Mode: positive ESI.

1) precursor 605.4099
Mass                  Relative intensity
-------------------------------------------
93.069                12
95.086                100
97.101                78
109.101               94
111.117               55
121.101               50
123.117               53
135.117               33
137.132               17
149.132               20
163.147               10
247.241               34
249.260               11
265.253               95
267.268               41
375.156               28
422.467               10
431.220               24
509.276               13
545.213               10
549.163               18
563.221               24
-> Low-mass fragments fit 163.147 C12H19+, 149.132 C11H17+, 137.132 C10H17+, 135.117 C10H15+, 123.117 C9H15+, 121.101 C9H13+, 111.117 C8H15+, 109.101 C8H13+, 97.101 C7H13+, 95.086 C7H11+, 93.069 C7H9+. Ranked ion formulas (unconfirmed): C32H61O8S+ (78% of fragment height). RT 10.4 min.

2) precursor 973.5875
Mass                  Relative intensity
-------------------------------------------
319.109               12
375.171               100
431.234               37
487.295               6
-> Best ion formula, uncertain: C58H87O8P2+. Estimated probability 0.83. RT 10.4 min.
Possible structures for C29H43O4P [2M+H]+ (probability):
  CC(C)(C)c1cc2c(c(C(C)(C)C)c1)OP(=O)(O)Oc1c(cc(C(C)(C)C)cc1C(C)(C)C)C2: 30%
  something else: 70%

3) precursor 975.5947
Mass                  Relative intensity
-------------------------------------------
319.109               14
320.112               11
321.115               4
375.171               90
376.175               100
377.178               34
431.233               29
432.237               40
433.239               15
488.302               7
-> Best ion formula, uncertain: C58H87O8P2+. The selected precursor is its M+2 isotope peak. Estimated probability 0.68. RT 10.5 min.

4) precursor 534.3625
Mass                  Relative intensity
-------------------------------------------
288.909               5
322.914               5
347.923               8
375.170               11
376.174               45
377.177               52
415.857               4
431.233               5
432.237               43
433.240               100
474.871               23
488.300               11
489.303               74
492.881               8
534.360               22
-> Neutral losses: C2H7N to 489.303. Ranked ion formulas (unconfirmed): C31H52NO4S+ (35% of fragment height). RT 10.6 min.

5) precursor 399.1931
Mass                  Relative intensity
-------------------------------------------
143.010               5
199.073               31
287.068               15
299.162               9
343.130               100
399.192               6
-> Neutral losses: C4H8 to 343.130. Ranked ion formulas (unconfirmed): C20H32O6P+ (100% of fragment height). RT 10.8 min.

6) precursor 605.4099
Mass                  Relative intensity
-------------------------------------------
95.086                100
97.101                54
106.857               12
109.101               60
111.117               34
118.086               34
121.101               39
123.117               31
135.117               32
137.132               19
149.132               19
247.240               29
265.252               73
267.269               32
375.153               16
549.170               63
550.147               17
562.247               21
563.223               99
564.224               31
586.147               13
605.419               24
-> Low-mass fragments fit 149.132 C11H17+, 137.132 C10H17+, 135.117 C10H15+, 123.117 C9H15+, 121.101 C9H13+, 118.086 C5H12NO2+, 111.117 C8H15+, 109.101 C8H13+, 97.101 C7H13+, 95.086 C7H11+. RT 11.4 min.

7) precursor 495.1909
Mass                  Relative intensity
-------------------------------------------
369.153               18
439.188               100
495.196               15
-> Ranked ion formulas (unconfirmed): C30H27N2O5+ (56% of fragment height). RT 11.5 min.

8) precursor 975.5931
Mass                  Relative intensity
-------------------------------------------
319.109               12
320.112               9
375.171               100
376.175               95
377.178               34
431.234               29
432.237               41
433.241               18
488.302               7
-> Best ion formula, uncertain: C58H87O8P2+. The selected precursor is its M+2 isotope peak. Estimated probability 0.57. RT 11.6 min.

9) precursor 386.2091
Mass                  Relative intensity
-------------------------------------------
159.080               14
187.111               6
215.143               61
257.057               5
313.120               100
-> Ranked ion formulas (unconfirmed): C19H33NO5P+ (100% of fragment height); C24H29NNaO2+ (100% of fragment height). Top candidate: [M+H]+ of C19H32NO5P. Assuming C19H33NO5P+: fragment formulas: 313.120 C15H22O5P+, 257.057 C11H14O5P+, 215.143 C15H19O+, 187.111 C13H15O+, 159.080 C11H11O+. RT 11.9 min.

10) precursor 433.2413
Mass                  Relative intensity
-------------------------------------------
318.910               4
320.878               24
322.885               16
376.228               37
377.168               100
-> Best ion formula, uncertain: C28H34ClN2+. This scan alone may not settle the call. Some main peaks are unassigned, so the spectrum may be mixed. RT 12.0 min.

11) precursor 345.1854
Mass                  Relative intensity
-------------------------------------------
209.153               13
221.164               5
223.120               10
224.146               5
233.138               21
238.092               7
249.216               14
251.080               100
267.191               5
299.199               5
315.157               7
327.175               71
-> Best ion formula, uncertain: C24H25O2+. This scan alone may not settle the call. RT 12.4 min.

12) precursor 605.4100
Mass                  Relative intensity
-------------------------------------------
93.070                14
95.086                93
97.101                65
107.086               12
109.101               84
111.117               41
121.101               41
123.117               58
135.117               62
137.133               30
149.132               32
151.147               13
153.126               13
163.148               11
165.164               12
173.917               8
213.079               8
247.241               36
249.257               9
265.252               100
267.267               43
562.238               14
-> Low-mass fragments fit 165.164 C12H21+, 163.148 C12H19+, 151.147 C11H19+, 149.132 C11H17+, 137.133 C10H17+, 135.117 C10H15+, 123.117 C9H15+, 121.101 C9H13+, 111.117 C8H15+, 109.101 C8H13+, 107.086 C8H11+, 97.101 C7H13+, 95.086 C7H11+, 93.070 C7H9+. Ranked ion formulas (unconfirmed): C32H61O8S+ (94% of fragment height). RT 12.4 min.

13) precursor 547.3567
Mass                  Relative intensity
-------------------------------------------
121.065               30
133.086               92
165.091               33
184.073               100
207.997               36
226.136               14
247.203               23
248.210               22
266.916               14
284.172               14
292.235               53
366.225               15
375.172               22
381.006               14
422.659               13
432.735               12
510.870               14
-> Low-mass fragments fit 133.086 C6H13O3+, 121.065 C8H9O+. Often a marker: 133.086 (polyethylene glycol unit); isomers are possible. Ranked ion formulas (unconfirmed): C31H51N2O4S+ (75% of fragment height). RT 12.5 min.

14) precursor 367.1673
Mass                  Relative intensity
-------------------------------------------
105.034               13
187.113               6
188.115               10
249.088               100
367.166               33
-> Best ion formula, uncertain: C24H24NaO2+. Another ion of the same compound would help confirm this. Estimated probability 0.74. RT 12.5 min.
Annotated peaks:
  105.034: C7H5O+
  187.113: C13H15O+
  249.088: C15H14NaO2+
  367.166: C24H24NaO2+ precursor

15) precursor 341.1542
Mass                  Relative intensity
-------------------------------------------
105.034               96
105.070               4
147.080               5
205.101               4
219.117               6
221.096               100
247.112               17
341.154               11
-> Best ion formula, uncertain: C24H21O2+. Estimated probability 0.86. RT 12.6 min.
Annotated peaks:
  105.034: C7H5O+
  105.070: C8H9+
  147.080: C10H11O+
  205.101: C16H13+
  219.117: C17H15+
  221.096: C16H13O+
  247.112: C18H15O+ (loss of C6H6O)
  341.154: C24H21O2+ precursor

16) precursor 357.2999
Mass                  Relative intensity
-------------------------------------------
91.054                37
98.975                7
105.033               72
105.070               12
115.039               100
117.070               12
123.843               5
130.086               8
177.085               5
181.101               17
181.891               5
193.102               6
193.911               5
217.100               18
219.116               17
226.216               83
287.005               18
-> Best ion formula, uncertain: C21H41O4+. Class: Fatty Acyls. Estimated probability 0.70. RT 12.7 min.
Annotated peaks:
  91.054: C7H7+
  105.033: C7H5O+
  105.070: C8H9+
  115.039: C5H7O3+
  117.070: C9H9+

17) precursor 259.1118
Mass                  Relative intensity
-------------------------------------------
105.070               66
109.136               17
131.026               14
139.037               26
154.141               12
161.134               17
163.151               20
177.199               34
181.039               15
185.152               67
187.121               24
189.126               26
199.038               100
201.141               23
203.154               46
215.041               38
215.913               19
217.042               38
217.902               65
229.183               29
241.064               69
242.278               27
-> Composition C19H15O+; not identified further. This scan alone may not settle the call. Some main peaks are unassigned, so the spectrum may be mixed. RT 12.8 min.

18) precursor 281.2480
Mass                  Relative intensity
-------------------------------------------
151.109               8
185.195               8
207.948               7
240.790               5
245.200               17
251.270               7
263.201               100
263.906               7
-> Composition C18H33O2+; not identified further. This scan alone may not settle the call. Some main peaks are unassigned, so the spectrum may be mixed. RT 13.1 min.

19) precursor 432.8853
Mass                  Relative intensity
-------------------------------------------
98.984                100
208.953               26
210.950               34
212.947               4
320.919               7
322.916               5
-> Reads as inorganic or metal-containing ion. Estimated probability 0.80. RT 13.1 min.

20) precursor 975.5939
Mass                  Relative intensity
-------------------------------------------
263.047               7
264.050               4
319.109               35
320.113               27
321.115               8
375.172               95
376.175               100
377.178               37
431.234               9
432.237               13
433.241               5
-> Best ion formula, uncertain: C58H87O8P2+. The selected precursor is its M+2 isotope peak. Estimated probability 0.73. RT 13.4 min.

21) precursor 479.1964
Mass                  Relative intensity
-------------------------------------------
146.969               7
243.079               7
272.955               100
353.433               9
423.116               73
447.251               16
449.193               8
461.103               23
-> Best ion formula, uncertain: C21H37O8P2+. This scan alone may not settle the call. Some main peaks are unassigned, so the spectrum may be mixed. RT 13.8 min.

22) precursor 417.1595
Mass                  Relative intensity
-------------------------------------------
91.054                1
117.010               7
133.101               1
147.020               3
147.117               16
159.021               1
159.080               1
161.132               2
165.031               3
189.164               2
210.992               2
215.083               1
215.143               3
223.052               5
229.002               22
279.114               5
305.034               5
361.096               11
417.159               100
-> [M+H]+ of C19H30O6P2; a weak lead is CC(C)(C)c1ccc(OP2OCC3(COP(O)OC3)CO2)c(C(C)(C)C)c1 or something close to it. Estimated probability 0.51. RT 13.9 min.
Annotated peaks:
  91.054: C7H7+
  133.101: C10H13+
  147.020: C5H8O3P+
  147.117: C11H15+
  159.021: C6H8O3P+
  159.080: C11H11O+
  161.132: C12H17+
  189.164: C14H21+
  210.992: C5H9O5P2+
  215.083: C10H16O3P+
  215.143: C15H19O+
  223.052: C11H12O3P+
  229.002: C5H11O6P2+
  279.114: C15H20O3P+
  305.034: C11H15O6P2+
  361.096: C15H23O6P2+ (loss of C4H8)
  417.159: C19H31O6P2+ precursor
Possible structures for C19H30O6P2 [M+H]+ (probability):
  CC(C)(C)c1ccc(OP2OCC3(COP(O)OC3)CO2)c(C(C)(C)C)c1: 35%
  something else: 65%

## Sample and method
Sample origin: Homo sapiens
Mass spectrometer: LTQ Orbitrap Velos
Sample: treatment: pandemic H1N1 influenza virus (Cal04); material: cultured lung cells, lipid extract; extract: MPLEx chloroform/methanol, organic phase (lipids); method: lipidomics LC-MS/MS, positive mode, C18 column, LTQ Orbitrap Velos; strain: Calu-3; time: 12 h
Data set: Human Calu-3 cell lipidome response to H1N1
